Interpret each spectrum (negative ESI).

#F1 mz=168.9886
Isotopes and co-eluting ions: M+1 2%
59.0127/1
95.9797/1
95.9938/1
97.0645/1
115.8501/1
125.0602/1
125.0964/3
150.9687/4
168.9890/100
Likely inorganic or metal-containing ion. Estimated probability 0.80. Observed at 707 s. Collision energy 30.

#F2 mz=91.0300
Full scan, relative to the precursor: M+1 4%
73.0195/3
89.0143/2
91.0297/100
Best ion formula, uncertain: C5H3N2-. This scan alone may not settle the call. Observed at 740 s. Collision energy 30.

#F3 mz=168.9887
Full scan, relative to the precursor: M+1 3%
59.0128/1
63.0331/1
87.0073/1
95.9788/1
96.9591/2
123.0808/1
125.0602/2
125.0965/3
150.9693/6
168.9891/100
Likely inorganic or metal-containing ion. This scan alone may not settle the call. Estimated probability 0.78. Observed at 665 s. Collision energy 30.

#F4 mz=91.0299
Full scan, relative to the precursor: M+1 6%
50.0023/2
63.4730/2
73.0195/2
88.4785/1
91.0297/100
Composition C5H3N2-; not identified further. This scan alone may not settle the call. Observed at 719 s. Collision energy 30.

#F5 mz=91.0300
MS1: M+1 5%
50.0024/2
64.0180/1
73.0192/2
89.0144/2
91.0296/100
Best ion formula, uncertain: C5H3N2-. This scan alone may not settle the call. Observed at 773 s. Collision energy 30.

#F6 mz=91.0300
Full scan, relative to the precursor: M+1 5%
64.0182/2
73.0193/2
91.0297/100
Composition C5H3N2-; not identified further. This scan alone may not settle the call. Observed at 729 s. Collision energy 30.

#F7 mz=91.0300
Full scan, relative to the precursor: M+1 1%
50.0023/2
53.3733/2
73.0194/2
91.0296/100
Composition C5H3N2-; not identified further. This scan alone may not settle the call. Observed at 713 s. Collision energy 30.

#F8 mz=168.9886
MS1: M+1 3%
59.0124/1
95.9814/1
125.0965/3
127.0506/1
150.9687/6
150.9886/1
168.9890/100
Likely inorganic or metal-containing ion. This scan alone may not settle the call. Estimated probability 0.78. Observed at 734 s. Collision energy 30.

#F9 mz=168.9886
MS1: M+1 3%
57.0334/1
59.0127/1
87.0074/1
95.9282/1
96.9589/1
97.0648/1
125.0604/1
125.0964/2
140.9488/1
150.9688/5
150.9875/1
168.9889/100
Likely inorganic or metal-containing ion. This scan alone may not settle the call. Estimated probability 0.78. Observed at 775 s. Collision energy 30.

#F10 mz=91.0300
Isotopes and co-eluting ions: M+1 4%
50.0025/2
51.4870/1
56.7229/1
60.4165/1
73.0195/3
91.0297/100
Best ion formula, uncertain: C5H3N2-. This scan alone may not settle the call. Observed at 702 s. Collision energy 30.

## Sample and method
Organism or sample type: Homo sapiens
Mass spectrometer: Thermo Q Exactive Plus Orbitrap
Strain: H441
Treatment: vehicle (DMSO)
Material: cultured cells
Genotype: wild type
Method: HILIC amide, negative mode, 1,2-13C-glucose labelling
Sample metadata: chromatography: HILIC; XBridge BEH Amide (100 x 2.1mm,2.5um)
Data set: NRF2 supports non-small cell lung cancer growth independently of CBP/p300-enhanced glutathione synthesis: Using 1,2-13C-glucose to measure PPP Flux in A549 cells (Part 3 of 3)
